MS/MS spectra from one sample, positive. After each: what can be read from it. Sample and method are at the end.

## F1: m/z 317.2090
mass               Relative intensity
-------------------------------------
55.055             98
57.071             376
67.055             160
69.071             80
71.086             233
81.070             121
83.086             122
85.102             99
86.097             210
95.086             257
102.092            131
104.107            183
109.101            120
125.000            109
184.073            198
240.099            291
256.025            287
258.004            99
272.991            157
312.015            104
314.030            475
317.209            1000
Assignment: Small ions: 109.101 C8H13+, 104.107 C5H14NO+, 95.086 C7H11+, 86.097 C5H12N+, 85.102 C6H13+, 83.086 C6H11+, 81.070 C6H9+, 71.086 C5H11+, 69.071 C5H9+, 67.055 C5H7+, 57.071 C4H9+, 55.055 C4H7+. Commonly read as 104.107 (choline), though other structures fit. Formula: undetermined. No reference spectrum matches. Retention time: 398 s.

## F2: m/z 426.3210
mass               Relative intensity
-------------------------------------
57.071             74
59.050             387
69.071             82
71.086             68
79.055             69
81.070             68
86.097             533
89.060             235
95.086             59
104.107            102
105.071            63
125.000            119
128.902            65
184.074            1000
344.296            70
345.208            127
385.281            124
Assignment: Small ions: 105.071 C8H9+, 104.107 C5H14NO+, 95.086 C7H11+, 89.060 C4H9O2+, 86.097 C5H12N+, 81.070 C6H9+, 79.055 C6H7+, 71.086 C5H11+, 69.071 C5H9+, 59.050 C3H7O+, 57.071 C4H9+. Commonly read as 89.060 (polyethylene glycol unit), though other structures fit. Formula: undetermined. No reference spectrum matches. Retention time: 398 s.

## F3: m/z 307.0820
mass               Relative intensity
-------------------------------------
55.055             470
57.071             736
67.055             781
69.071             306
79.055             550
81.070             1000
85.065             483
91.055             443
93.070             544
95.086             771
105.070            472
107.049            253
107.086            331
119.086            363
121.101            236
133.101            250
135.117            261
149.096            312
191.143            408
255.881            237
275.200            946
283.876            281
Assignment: Small ions: 121.101 C9H13+, 119.086 C9H11+, 107.086 C8H11+, 105.070 C8H9+, 95.086 C7H11+, 93.070 C7H9+, 91.055 C7H7+, 81.070 C6H9+, 79.055 C6H7+, 69.071 C5H9+, 67.055 C5H7+, 57.071 C4H9+, 55.055 C4H7+. Commonly read as 91.055 (benzyl or tropylium), though other structures fit. Formula: undetermined. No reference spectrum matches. Retention time: 395 s.

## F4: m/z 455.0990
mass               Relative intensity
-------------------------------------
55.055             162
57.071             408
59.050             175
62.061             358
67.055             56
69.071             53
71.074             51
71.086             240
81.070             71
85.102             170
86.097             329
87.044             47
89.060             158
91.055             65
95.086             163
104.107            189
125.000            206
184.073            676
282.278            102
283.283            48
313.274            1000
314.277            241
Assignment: Small ions: 104.107 C5H14NO+, 95.086 C7H11+, 91.055 C7H7+, 89.060 C4H9O2+, 86.097 C5H12N+, 85.102 C6H13+, 81.070 C6H9+, 71.086 C5H11+, 69.071 C5H9+, 67.055 C5H7+, 62.061 C2H8NO+, 59.050 C3H7O+, 57.071 C4H9+, 55.055 C4H7+. Commonly read as 104.107 (choline), 89.060 (polyethylene glycol unit), though other structures fit. Formula: undetermined. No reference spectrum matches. Retention time: 395 s.

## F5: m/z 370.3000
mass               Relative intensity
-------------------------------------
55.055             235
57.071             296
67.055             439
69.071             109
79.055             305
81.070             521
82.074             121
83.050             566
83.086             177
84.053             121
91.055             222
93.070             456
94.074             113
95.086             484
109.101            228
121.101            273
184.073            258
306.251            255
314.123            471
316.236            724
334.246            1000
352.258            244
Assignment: Small ions: 121.101 C9H13+, 109.101 C8H13+, 95.086 C7H11+, 93.070 C7H9+, 91.055 C7H7+, 83.086 C6H11+, 81.070 C6H9+, 79.055 C6H7+, 69.071 C5H9+, 67.055 C5H7+, 57.071 C4H9+, 55.055 C4H7+. Commonly read as 91.055 (benzyl or tropylium), though other structures fit. Formula: undetermined. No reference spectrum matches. Retention time: 396 s.

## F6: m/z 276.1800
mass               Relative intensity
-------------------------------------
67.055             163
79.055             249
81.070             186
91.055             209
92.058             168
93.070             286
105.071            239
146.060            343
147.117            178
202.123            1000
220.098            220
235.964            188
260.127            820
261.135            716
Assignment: Ion formula probably C13H26NO5+. A better scan would help confirm this. Retention time: 397 s.

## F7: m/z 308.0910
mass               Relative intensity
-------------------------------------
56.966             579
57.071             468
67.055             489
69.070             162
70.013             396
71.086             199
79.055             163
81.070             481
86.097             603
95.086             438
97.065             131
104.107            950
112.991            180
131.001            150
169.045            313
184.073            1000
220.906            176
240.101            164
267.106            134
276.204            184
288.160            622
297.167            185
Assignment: Small ions: 104.107 C5H14NO+, 95.086 C7H11+, 86.097 C5H12N+, 81.070 C6H9+, 79.055 C6H7+, 71.086 C5H11+, 69.070 C5H9+, 67.055 C5H7+, 57.071 C4H9+. Commonly read as 104.107 (choline), though other structures fit. Formula: undetermined. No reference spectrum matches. Retention time: 398 s.

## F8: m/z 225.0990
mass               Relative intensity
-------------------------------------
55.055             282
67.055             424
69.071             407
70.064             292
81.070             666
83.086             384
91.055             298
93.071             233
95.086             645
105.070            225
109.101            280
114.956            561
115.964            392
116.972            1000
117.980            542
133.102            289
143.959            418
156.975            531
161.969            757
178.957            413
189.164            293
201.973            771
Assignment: Reads as inorganic or metal-containing ion. A better scan would help confirm this. Retention time: 398 s.

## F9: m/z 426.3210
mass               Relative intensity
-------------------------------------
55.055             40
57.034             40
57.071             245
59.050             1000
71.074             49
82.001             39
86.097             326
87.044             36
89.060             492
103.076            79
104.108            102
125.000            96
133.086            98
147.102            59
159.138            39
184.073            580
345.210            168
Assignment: Small ions: 104.108 C5H14NO+, 89.060 C4H9O2+, 86.097 C5H12N+, 59.050 C3H7O+, 57.071 C4H9+. Commonly read as 89.060 (polyethylene glycol unit), though other structures fit. Formula: undetermined. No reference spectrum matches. Retention time: 395 s.

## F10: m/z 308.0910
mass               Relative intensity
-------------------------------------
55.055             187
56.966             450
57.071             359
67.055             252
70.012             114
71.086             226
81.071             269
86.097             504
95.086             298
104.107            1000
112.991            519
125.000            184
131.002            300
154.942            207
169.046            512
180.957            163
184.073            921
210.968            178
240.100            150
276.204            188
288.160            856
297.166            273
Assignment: Small ions: 104.107 C5H14NO+, 95.086 C7H11+, 86.097 C5H12N+, 81.071 C6H9+, 71.086 C5H11+, 67.055 C5H7+, 57.071 C4H9+, 55.055 C4H7+. Commonly read as 104.107 (choline), though other structures fit. Formula: undetermined. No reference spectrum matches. Retention time: 397 s.

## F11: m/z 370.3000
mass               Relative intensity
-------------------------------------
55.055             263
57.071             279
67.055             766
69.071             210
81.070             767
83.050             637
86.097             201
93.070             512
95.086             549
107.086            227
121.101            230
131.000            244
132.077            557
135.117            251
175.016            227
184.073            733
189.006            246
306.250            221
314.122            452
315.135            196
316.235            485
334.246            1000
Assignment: Small ions: 135.117 C10H15+, 121.101 C9H13+, 107.086 C8H11+, 95.086 C7H11+, 93.070 C7H9+, 86.097 C5H12N+, 81.070 C6H9+, 69.071 C5H9+, 67.055 C5H7+, 57.071 C4H9+, 55.055 C4H7+. Formula: undetermined. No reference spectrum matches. Retention time: 397 s.

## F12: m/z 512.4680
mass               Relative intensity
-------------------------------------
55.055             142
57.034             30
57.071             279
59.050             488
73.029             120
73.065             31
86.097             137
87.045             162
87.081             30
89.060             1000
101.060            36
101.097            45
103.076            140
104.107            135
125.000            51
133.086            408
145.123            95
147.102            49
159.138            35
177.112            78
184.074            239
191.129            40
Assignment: Small ions: 104.107 C5H14NO+, 89.060 C4H9O2+, 87.045 C4H7O2+, 86.097 C5H12N+, 73.029 C3H5O2+, 59.050 C3H7O+, 57.071 C4H9+, 55.055 C4H7+. Commonly read as 89.060 (polyethylene glycol unit), though other structures fit. Formula: undetermined. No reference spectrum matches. Retention time: 398 s.

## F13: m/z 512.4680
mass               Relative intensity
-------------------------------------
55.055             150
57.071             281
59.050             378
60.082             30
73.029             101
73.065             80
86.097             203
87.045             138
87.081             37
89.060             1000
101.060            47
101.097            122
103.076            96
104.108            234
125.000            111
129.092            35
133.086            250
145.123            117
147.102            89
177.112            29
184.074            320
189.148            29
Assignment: Small ions: 104.108 C5H14NO+, 89.060 C4H9O2+, 87.045 C4H7O2+, 86.097 C5H12N+, 73.029 C3H5O2+, 59.050 C3H7O+, 57.071 C4H9+, 55.055 C4H7+. Commonly read as 104.108 (choline), 89.060 (polyethylene glycol unit), though other structures fit. Formula: undetermined. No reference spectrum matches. Retention time: 396 s.

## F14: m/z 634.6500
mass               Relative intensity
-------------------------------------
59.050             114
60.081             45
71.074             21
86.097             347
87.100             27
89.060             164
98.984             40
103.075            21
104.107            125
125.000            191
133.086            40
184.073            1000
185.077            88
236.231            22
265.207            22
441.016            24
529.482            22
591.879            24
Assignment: Small ions: 104.107 C5H14NO+, 89.060 C4H9O2+, 86.097 C5H12N+, 59.050 C3H7O+. Commonly read as 89.060 (polyethylene glycol unit), though other structures fit. Formula: undetermined. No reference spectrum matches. Retention time: 398 s.

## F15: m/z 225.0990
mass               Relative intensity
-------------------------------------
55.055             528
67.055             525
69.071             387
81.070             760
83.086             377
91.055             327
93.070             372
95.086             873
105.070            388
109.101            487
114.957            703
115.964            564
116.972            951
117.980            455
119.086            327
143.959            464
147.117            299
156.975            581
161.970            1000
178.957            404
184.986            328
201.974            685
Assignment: Reads as inorganic or metal-containing ion. A better scan would help confirm this. Retention time: 395 s.

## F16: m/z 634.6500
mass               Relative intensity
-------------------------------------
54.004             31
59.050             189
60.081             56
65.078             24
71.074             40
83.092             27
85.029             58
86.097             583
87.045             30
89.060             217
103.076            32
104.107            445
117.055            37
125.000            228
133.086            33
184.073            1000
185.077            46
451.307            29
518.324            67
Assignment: Small ions: 104.107 C5H14NO+, 89.060 C4H9O2+, 86.097 C5H12N+, 85.029 C4H5O2+, 60.081 C3H10N+, 59.050 C3H7O+. Commonly read as 104.107 (choline), 89.060 (polyethylene glycol unit), though other structures fit. Formula: undetermined. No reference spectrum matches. Retention time: 395 s.

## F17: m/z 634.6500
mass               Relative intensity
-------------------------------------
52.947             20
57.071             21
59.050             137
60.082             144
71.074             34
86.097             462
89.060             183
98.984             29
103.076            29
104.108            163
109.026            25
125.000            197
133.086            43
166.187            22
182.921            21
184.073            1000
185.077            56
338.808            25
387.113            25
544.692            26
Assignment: Small ions: 104.108 C5H14NO+, 89.060 C4H9O2+, 86.097 C5H12N+, 60.082 C3H10N+, 59.050 C3H7O+. Commonly read as 104.108 (choline), 89.060 (polyethylene glycol unit), though other structures fit. Formula: undetermined. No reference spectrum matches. Retention time: 396 s.

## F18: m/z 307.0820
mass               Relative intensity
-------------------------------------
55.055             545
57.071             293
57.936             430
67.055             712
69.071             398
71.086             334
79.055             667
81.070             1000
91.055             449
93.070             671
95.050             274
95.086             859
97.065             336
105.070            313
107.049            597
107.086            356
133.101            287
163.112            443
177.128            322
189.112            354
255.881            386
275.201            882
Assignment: Small ions: 107.086 C8H11+, 105.070 C8H9+, 95.086 C7H11+, 93.070 C7H9+, 91.055 C7H7+, 81.070 C6H9+, 79.055 C6H7+, 71.086 C5H11+, 69.071 C5H9+, 67.055 C5H7+, 57.071 C4H9+, 55.055 C4H7+. Commonly read as 91.055 (benzyl or tropylium), though other structures fit. Formula: undetermined. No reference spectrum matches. Retention time: 398 s.

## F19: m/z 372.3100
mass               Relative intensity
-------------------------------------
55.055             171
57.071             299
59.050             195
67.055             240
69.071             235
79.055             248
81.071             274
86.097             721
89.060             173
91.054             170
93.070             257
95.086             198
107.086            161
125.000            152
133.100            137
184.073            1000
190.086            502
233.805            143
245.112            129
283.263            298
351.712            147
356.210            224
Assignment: Small ions: 107.086 C8H11+, 95.086 C7H11+, 93.070 C7H9+, 91.054 C7H7+, 89.060 C4H9O2+, 86.097 C5H12N+, 81.071 C6H9+, 79.055 C6H7+, 69.071 C5H9+, 67.055 C5H7+, 59.050 C3H7O+, 57.071 C4H9+, 55.055 C4H7+. Commonly read as 91.054 (benzyl or tropylium), 89.060 (polyethylene glycol unit), though other structures fit. Formula: undetermined. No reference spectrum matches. Retention time: 396 s.

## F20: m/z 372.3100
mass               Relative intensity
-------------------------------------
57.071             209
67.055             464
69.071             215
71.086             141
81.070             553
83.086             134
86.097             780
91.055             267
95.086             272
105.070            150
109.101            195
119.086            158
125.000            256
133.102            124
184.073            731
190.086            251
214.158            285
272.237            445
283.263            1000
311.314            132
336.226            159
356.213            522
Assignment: Small ions: 133.102 C10H13+, 119.086 C9H11+, 105.070 C8H9+, 95.086 C7H11+, 91.055 C7H7+, 86.097 C5H12N+, 83.086 C6H11+, 81.070 C6H9+, 71.086 C5H11+, 69.071 C5H9+, 67.055 C5H7+, 57.071 C4H9+. Commonly read as 91.055 (benzyl or tropylium), though other structures fit. Formula: undetermined. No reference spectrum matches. Retention time: 397 s.

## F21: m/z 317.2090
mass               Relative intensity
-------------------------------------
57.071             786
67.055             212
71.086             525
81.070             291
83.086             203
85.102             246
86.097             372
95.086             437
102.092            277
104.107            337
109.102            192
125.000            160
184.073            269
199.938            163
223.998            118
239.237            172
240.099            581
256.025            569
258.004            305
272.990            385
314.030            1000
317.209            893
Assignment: Small ions: 109.102 C8H13+, 104.107 C5H14NO+, 95.086 C7H11+, 86.097 C5H12N+, 85.102 C6H13+, 83.086 C6H11+, 81.070 C6H9+, 71.086 C5H11+, 67.055 C5H7+, 57.071 C4H9+. Commonly read as 104.107 (choline), though other structures fit. Formula: undetermined. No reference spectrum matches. Retention time: 397 s.

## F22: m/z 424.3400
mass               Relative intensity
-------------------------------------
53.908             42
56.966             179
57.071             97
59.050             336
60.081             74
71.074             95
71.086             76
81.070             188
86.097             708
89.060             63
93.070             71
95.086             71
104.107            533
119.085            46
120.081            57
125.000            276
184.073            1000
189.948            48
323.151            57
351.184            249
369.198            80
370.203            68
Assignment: Small ions: 120.081 C8H10N+, 104.107 C5H14NO+, 95.086 C7H11+, 93.070 C7H9+, 89.060 C4H9O2+, 86.097 C5H12N+, 81.070 C6H9+, 71.086 C5H11+, 60.081 C3H10N+, 59.050 C3H7O+, 57.071 C4H9+. Commonly read as 104.107 (choline), though other structures fit. Formula: undetermined. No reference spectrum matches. Retention time: 394 s.

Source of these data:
Species: Papio
MS platform: Q Exactive
Study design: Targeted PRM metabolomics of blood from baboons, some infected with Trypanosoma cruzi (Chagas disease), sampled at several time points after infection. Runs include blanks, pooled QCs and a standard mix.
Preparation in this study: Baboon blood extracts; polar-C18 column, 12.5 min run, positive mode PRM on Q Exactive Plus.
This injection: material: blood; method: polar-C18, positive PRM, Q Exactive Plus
Project: Massive UTEP BB Pos PRM 04192019
Accession: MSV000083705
